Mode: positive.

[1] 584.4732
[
567.4457 <10000> (C30H63O9+ (loss of NH3))
89.0599 <8984> (C4H9O2+)
133.0860 <8389> (C6H13O3+)
584.4727 <5386> (C30H66NO9+ precursor)
177.1125 <5288> (C8H17O4+)
371.2293 <3762> (C16H35O9+)
285.2798 <2603> (C18H37O2+)
568.4485 <1766>
197.2273 <1549> (C14H29+)
329.3087 <1394>
117.0912 <1318> (C6H13O2+)
221.1398 <1166> (C10H21O5+)
241.2529 <1065> (C16H33O+)
569.4503 <1046>
283.1770 <905> (C12H27O7+)
581.3312 <903>
178.1150 <876>
85.1019 <858> (C6H13+)
]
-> Tentatively CCCCCCCCCCCCCCOCCOCCOCCOCCOCCOCCOCCOCCO or a related isomer (C30H62O9, [M+NH4]+). Likely class: Organooxygen compounds. tR 5.4 min.
Candidates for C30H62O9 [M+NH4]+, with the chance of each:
CCCCCCCCCCCCCCOCCOCCOCCOCCOCCOCCOCCOCCO, p=0.50
not listed, p=0.50

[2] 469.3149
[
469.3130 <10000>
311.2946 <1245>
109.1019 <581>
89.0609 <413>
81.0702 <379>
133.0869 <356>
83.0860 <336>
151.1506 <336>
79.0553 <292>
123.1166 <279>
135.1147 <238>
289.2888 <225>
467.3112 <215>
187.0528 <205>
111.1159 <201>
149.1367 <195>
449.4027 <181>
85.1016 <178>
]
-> Low-mass fragments fit 133.0869 C6H13O3+, 123.1166 C9H15+, 109.1019 C8H13+, 89.0609 C4H9O2+, 85.1016 C6H13+, 83.0860 C6H11+, 81.0702 C6H9+, 79.0553 C6H7+. Formula candidates: C26H45O7+ 0.29. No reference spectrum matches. tR 6.0 min.

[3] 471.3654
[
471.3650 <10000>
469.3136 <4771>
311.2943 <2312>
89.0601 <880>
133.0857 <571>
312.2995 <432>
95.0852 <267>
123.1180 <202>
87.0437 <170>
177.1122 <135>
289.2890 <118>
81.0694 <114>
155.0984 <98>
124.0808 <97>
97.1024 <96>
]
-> Composition C25H52NaO6+; not identified further. This ion alone may not settle the call. tR 6.0 min.

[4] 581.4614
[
283.2630 <10000> (C18H35O2+)
133.0856 <3442>
89.0600 <2450>
284.2640 <1866>
177.1136 <1814>
127.1471 <566>
85.1021 <520> (C6H13+)
565.4286 <506> (C30H61O9+ (loss of CH4))
581.4627 <417> (C31H65O9+ precursor)
95.0835 <405>
299.2909 <403>
81.0718 <342>
579.3503 <336>
211.2391 <328>
221.1393 <322>
371.2172 <316>
255.2715 <293>
99.1162 <276>
]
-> Likely formula C31H64O9 ([M+H]+, ion C31H65O9+). tR 5.7 min.
Candidates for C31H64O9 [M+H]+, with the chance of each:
CCCCCCCCCCCCCCCOCCOCCOCCOCCOCCOCCOCCOCCO, p=0.47
not listed, p=0.53

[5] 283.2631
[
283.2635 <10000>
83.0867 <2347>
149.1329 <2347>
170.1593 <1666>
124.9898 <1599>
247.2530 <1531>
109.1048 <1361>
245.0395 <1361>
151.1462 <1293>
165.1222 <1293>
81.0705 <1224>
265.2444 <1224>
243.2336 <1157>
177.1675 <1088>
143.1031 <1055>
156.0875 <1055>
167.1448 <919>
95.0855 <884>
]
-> Tentative composition C18H35O2+. tR 6.0 min.

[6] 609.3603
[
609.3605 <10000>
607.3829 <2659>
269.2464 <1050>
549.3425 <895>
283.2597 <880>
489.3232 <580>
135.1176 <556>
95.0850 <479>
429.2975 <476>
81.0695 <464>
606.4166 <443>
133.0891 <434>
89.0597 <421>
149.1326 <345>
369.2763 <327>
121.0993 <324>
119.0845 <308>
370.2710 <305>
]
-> Tentative composition C33H53O10+. This scan alone may not settle the call. tR 5.4 min.

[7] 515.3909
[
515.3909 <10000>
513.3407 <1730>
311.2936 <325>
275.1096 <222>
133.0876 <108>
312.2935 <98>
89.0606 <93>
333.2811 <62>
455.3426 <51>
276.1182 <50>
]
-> Tentative composition C27H56NaO7+. This ion alone may not settle the call. tR 5.9 min.

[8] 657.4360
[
163.1124 <10000> (C11H15O+)
323.1859 <9565> (C18H27O5+)
267.1234 <8276> (C14H19O5+)
433.1837 <5322> (C23H29O8+)
489.2486 <4553> (C27H37O8+)
219.1745 <4136> (C15H23O+)
471.2369 <2678> (C27H35O7+)
324.1895 <2629>
527.2990 <2585> (C31H43O7+)
415.1751 <1902> (C23H27O7+)
149.0591 <1757> (C9H9O2+)
434.1891 <1406>
164.1153 <1305>
147.0807 <1270> (C10H11O+)
545.3062 <1085>
268.1272 <1039>
472.2386 <969>
528.3007 <969>
]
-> [M+H]+ of C39H60O8; best candidate, uncertain: CC(C)(C)c1cc(CCC(=O)OCC(CO)(CO)COC(=O)CCc2cc(C(C)(C)C)c(O)c(C(C)(C)C)c2)cc(C(C)(C)C)c1O. tR 5.9 min.
Candidates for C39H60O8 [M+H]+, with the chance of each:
CC(C)(C)c1cc(CCC(=O)OCC(CO)(CO)COC(=O)CCc2cc(C(C)(C)C)c(O)c(C(C)(C)C)c2)cc(C(C)(C)C)c1O, p=0.63
CC(C)(C)c1cc(CCC(=O)OCC(C)(COC(=O)CCc2cc(C(C)(C)C)c(O)c(C(C)(C)C)c2)C(O)O)cc(C(C)(C)C)c1O, p=0.07
not listed, p=0.30

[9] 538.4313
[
283.2635 <10000> (C18H35O2+)
284.2668 <1451>
89.0602 <367>
133.0864 <341>
521.4055 <324>
311.2946 <211>
]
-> [M+NH4]+ of C28H56O8; probably CCCCCCCCCCCCCCCC(=O)OCCOCCOCCOCCOCCOCCO or a near isomer. Likely class: Fatty Acyls. tR 5.9 min.
Candidates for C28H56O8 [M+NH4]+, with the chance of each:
CCCCCCCCCCCCCCCC(=O)OCCOCCOCCOCCOCCOCCO, p=0.72
not listed, p=0.28

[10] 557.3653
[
557.3651 <10000> (C28H54NaO9+ precursor)
319.1378 <1399>
499.3607 <682>
275.1104 <258> (C10H20NaO7+)
89.0606 <205> (C4H9O2+)
500.3646 <178>
320.1384 <177>
301.1357 <110>
133.0855 <93> (C6H13O3+)
284.2717 <90>
283.2646 <81> (C18H35O2+)
109.1021 <75> (C8H13+)
311.2974 <75>
99.1161 <73> (C7H15+)
138.1406 <72>
177.1135 <69> (C8H17O4+)
103.0362 <68>
261.1317 <62> (C10H22NaO6+)
]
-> [M+Na]+ of C28H54O9; probably CCCCCCCCCCCCCCCC(=O)OCCOCCOCCOCCOCCOCC(=O)O or a near isomer. tR 5.8 min.
Candidates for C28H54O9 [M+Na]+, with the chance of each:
CCCCCCCCCCCCCCCC(=O)OCCOCCOCCOCCOCCOCC(=O)O, p=0.71
not listed, p=0.29

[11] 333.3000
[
89.0589 <10000>
151.0964 <7280> (C6H15O4+)
85.1004 <3315> (C6H13+)
133.0870 <2283>
107.0690 <1866>
113.1329 <1377> (C8H17+)
99.1149 <1340>
151.1565 <670>
123.1169 <652> (C9H15+)
183.2114 <634> (C13H27+)
87.0422 <580>
209.1606 <580>
285.0969 <580>
79.0552 <544> (C6H7+)
227.2358 <526>
228.2004 <526>
292.2095 <526>
163.1443 <507>
]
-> Tentatively 2-[2-(2-tridecoxyethoxy)ethoxy]ethanol, CCCCCCCCCCCCCOCCOCCOCCO or a related isomer (C19H40O4, [M+H]+). Likely class: Organooxygen compounds. tR 5.4 min.
Candidates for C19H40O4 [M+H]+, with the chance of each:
2-[2-(2-tridecoxyethoxy)ethoxy]ethanol, CCCCCCCCCCCCCOCCOCCOCCO, p=0.59
2-[2-[2-(11-methyldodecoxy)ethoxy]ethoxy]ethanol, CC(C)CCCCCCCCCCOCCOCCOCCO, p=0.04
not listed, p=0.37

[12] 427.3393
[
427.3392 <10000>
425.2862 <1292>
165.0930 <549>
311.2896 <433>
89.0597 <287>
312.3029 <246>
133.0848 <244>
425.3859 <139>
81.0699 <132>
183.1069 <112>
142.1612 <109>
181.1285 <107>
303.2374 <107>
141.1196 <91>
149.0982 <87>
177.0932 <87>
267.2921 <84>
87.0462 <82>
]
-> Composition C23H48NaO5+; not identified further. This ion alone may not settle the call. tR 6.1 min.

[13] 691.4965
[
691.4975 <10000> (C35H72NaO11+ precursor)
283.2634 <2012> (C18H35O2+)
89.0604 <183> (C4H9O2+)
133.0852 <90> (C6H13O3+)
688.5482 <64>
689.4446 <64>
284.2715 <63>
87.0437 <62>
671.5162 <54>
123.1169 <51>
]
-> Likely formula C35H72O11 ([M+Na]+, ion C35H72NaO11+). This ion alone may not settle the call. tR 5.6 min.

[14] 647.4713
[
647.4716 <10000> (C33H68NaO10+ precursor)
283.2649 <1064> (C18H35O2+)
645.4207 <167>
89.0587 <99>
325.2670 <56>
]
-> Likely formula C33H68O10 ([M+Na]+, ion C33H68NaO10+). This ion alone may not settle the call. tR 5.7 min.

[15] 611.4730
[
89.0600 <10000> (C4H9O2+)
609.3617 <9448>
133.0855 <7197> (C6H13O3+)
177.1127 <5132> (C8H17O4+)
85.1012 <1805> (C6H13+)
285.2792 <1045> (C18H37O2+)
87.0438 <1036> (C4H7O2+)
113.1342 <1021>
415.2537 <1018> (C18H39O10+)
221.1396 <923> (C10H21O5+)
611.4705 <888> (C32H67O10+ precursor)
489.3175 <885>
608.3845 <867>
99.1170 <861> (C7H15+)
269.2467 <859> (C17H33O2+)
549.3407 <832>
329.3095 <758>
81.0692 <743> (C6H9+)
]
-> Tentatively CCCCCCCCCCCCCCOCCOCCOCCOCCOCCOCCOCCOCCOCCO or a related isomer (C32H66O10, [M+H]+). tR 5.3 min.
Candidates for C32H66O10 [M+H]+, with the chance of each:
CCCCCCCCCCCCCCOCCOCCOCCOCCOCCOCCOCCOCCOCCO, p=0.40
not listed, p=0.60

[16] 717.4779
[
717.4771 <10000> (C36H70NaO12+ precursor)
659.4706 <743>
283.2628 <344> (C18H35O2+)
660.4772 <301>
311.2955 <279> (C20H39O2+)
407.1880 <276> (C16H32NaO10+)
312.2950 <253>
451.2119 <241>
433.2028 <203> (C18H34NaO10+)
284.2697 <151>
193.0500 <116> (C10H9O4+)
301.1283 <87> (C14H21O7+)
313.2963 <84>
673.4553 <84>
95.0858 <83> (C7H11+)
109.1000 <83>
150.0284 <82>
349.1844 <74>
]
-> [M+Na]+ of C36H70O12; probably CCCCCCCCCCCCCCCCCC(=O)OCCOCCOCCOCCOCCOCCOCCOCCOCC(=O)O or a near isomer. tR 6.3 min.
Candidates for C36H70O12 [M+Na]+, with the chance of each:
CCCCCCCCCCCCCCCCCC(=O)OCCOCCOCCOCCOCCOCCOCCOCCOCC(=O)O, p=0.71
not listed, p=0.29

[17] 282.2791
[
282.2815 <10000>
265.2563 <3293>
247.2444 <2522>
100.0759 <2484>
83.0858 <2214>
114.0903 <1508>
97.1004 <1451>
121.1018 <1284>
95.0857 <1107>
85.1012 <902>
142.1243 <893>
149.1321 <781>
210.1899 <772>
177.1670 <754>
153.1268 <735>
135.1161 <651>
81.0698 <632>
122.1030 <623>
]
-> Composition C18H36NO+; not identified further. tR 5.9 min.

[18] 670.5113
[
283.2639 <10000> (C18H35O2+)
284.2674 <1647>
670.5115 <1155> (C34H72NO11+ precursor)
653.4839 <776> (C34H69O11+ (loss of NH3))
133.0863 <529> (C6H13O3+)
89.0601 <417> (C4H9O2+)
177.1124 <341>
654.4875 <233>
]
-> [M+NH4]+ of C34H68O11; probably CCCCCCCCCCCCCCCC(=O)OCCOCCOCCOCCOCCOCCOCCOCCOCCO or a near isomer. tR 5.7 min.
Candidates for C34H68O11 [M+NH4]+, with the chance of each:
CCCCCCCCCCCCCCCC(=O)OCCOCCOCCOCCOCCOCCOCCOCCOCCO, p=0.71
not listed, p=0.29

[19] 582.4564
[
283.2627 <10000> (C18H35O2+)
284.2662 <1696>
565.4293 <521> (C30H61O9+ (loss of NH3))
582.4570 <410> (C30H64NO9+ precursor)
133.0856 <387>
89.0594 <322>
]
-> [M+NH4]+ of C30H60O9; probably CCCCCCCCCCCCCCCC(=O)OCCOCCOCCOCCOCCOCCOCCO or a near isomer. tR 5.8 min.
Candidates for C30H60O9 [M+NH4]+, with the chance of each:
CCCCCCCCCCCCCCCC(=O)OCCOCCOCCOCCOCCOCCOCCO, p=0.75
not listed, p=0.25

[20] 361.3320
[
151.0961 <10000> (C6H15O4+)
89.0592 <8833>
85.1016 <2467> (C6H13+)
107.0705 <2249> (C4H11O3+)
133.0845 <2014>
141.1659 <1460>
99.1177 <964> (C7H15+)
109.1008 <745> (C8H13+)
181.1020 <715>
255.2267 <584>
141.1422 <569>
169.1967 <496>
359.2603 <496>
171.1695 <467>
113.1297 <453>
155.1774 <453>
299.3020 <453>
105.0698 <438> (C8H9+)
]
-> [M+H]+ of C21H44O4; probably 2-[2-(2-pentadecoxyethoxy)ethoxy]ethanol, CCCCCCCCCCCCCCCOCCOCCOCCO or a near isomer. tR 6.2 min.
Candidates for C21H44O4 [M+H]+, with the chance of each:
2-[2-(2-pentadecoxyethoxy)ethoxy]ethanol, CCCCCCCCCCCCCCCOCCOCCOCCO, p=0.71
not listed, p=0.29

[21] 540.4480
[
89.0599 <10000>
133.0861 <9736>
523.4212 <8696> (C28H59O8+ (loss of NH3))
177.1132 <4846>
327.2004 <4407> (C14H31O8+)
540.4503 <3577> (C28H62NO8+ precursor)
524.4227 <2280>
329.3083 <1992>
285.2800 <1847> (C18H37O2+)
309.2811 <1791>
221.1380 <1680>
197.2264 <1589> (C14H29+)
85.1022 <1346> (C6H13+)
113.1329 <1159> (C8H17+)
435.3714 <998>
134.0884 <910>
117.0898 <833>
283.1788 <662>
]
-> Tentatively CCCCCCCCCCCCCCOCCOCCOCCOCCOCCOCCOCCO or a related isomer (C28H58O8, [M+NH4]+). tR 5.4 min.
Candidates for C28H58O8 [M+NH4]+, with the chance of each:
CCCCCCCCCCCCCCOCCOCCOCCOCCOCCOCCOCCO, p=0.51
not listed, p=0.49

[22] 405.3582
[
89.0601 <10000>
283.2629 <8618>
195.1221 <7246> (C8H19O5+)
133.0862 <6831>
85.1006 <2849> (C6H13+)
284.2648 <1691>
405.3561 <1598> (C23H49O5+ precursor)
151.0966 <1250> (C6H15O4+)
107.0705 <1110> (C4H11O3+)
177.1150 <1105>
97.1002 <839>
211.2395 <625>
299.2960 <573> (C19H39O2+)
117.0909 <544> (C6H13O2+)
285.2684 <488>
113.1330 <464> (C8H17+)
155.1805 <444> (C11H23+)
90.0617 <428>
]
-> Tentatively 2-[2-[2-(2-pentadecoxyethoxy)ethoxy]ethoxy]ethanol, CCCCCCCCCCCCCCCOCCOCCOCCOCCO or a related isomer (C23H48O5, [M+H]+). tR 6.1 min.
Candidates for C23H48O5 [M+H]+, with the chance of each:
2-[2-[2-(2-pentadecoxyethoxy)ethoxy]ethoxy]ethanol, CCCCCCCCCCCCCCCOCCOCCOCCOCCO, p=0.54
not listed, p=0.46

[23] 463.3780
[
165.0918 <10000> (C10H13O2+)
427.3565 <8979> (C29H47O2+ (loss of 2 H2O))
149.0957 <1727> (C10H13O+)
428.3582 <1698>
345.2842 <1501>
205.1239 <1239> (C13H17O2+)
191.1044 <1227>
283.2605 <1221>
89.0602 <1179>
83.0856 <1019> (C6H11+)
81.0714 <881>
177.0926 <828>
231.1392 <828> (C15H19O2+)
203.1052 <762>
449.3875 <762>
219.1375 <649> (C14H19O2+)
95.0858 <637> (C7H11+)
135.0826 <620>
]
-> Tentatively Cc1c(C)c2c(c(C)c1O)CCC(C)(CCCC(C)CCCC(C)(O)CCCC(C)(C)O)O2 or a related isomer (C29H50O4, [M+H]+). Likely class: Prenol lipids. tR 6.0 min.
Candidates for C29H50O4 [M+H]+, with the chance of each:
Cc1c(C)c2c(c(C)c1O)CCC(C)(CCCC(C)CCCC(C)(O)CCCC(C)(C)O)O2, p=0.37
CC1=C(C)C(=O)C(CCC(C)(O)CCCC(C)CCCC(C)CCCC(C)(C)O)=C(C)C1=O, p=0.10
Cc1c(C)c2c(c(C)c1O)CCC(C)(CCCC(C)CC(O)CC(C)CCCC(C)(C)O)O2, p=0.09
Cc1c(C)c2c(c(C)c1O)CC(O)C(C)(CCCC(C)CCCC(C)CCCC(C)CO)O2 (in silico), p=0.04
not listed, p=0.40

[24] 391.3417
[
89.0597 <10000>
133.0867 <6616>
195.1210 <4607>
107.0703 <1595> (C4H11O3+)
177.1138 <1479>
391.3446 <1041> (C22H47O5+ precursor)
151.0975 <1007> (C6H15O4+)
99.1174 <631> (C7H15+)
85.1018 <602> (C6H13+)
127.1444 <554>
196.1250 <544>
197.2256 <487> (C14H29+)
90.0616 <477>
113.1337 <361>
155.1829 <318>
210.1777 <241>
347.3363 <236>
178.1120 <212>
]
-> [M+H]+ of C22H46O5; probably 2-[2-[2-(2-tetradecoxyethoxy)ethoxy]ethoxy]ethanol, CCCCCCCCCCCCCCOCCOCCOCCOCCO or a near isomer. tR 5.7 min.
Candidates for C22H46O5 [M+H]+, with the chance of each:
2-[2-[2-(2-tetradecoxyethoxy)ethoxy]ethoxy]ethanol, CCCCCCCCCCCCCCOCCOCCOCCOCCO, p=0.70
not listed, p=0.30

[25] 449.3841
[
283.2625 <10000>
89.0595 <6382>
239.1494 <4504> (C10H23O6+)
133.0862 <4202>
284.2668 <2278>
177.1136 <1616>
449.3807 <1520> (C25H53O6+ precursor)
85.1019 <788> (C6H13+)
299.2921 <707>
83.0850 <667> (C6H11+)
195.1234 <667> (C8H19O5+)
99.1150 <662>
183.1737 <616> (C12H23O+)
163.0966 <611> (C7H15O4+)
211.2413 <611> (C15H31+)
107.0727 <581>
239.1163 <561>
113.1325 <551> (C8H17+)
]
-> Composition C25H53O6+; not identified further. Likely class: Organooxygen compounds. tR 6.0 min.

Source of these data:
Organism: Homo sapiens
Acquired on: maXis
Material: feces (swab extract)
Method: RP C18 LC-MS/MS positive, maXis qTOF
Extract: 90% ethanol
Title: AMG 500 antibiotics 09222016
Accession: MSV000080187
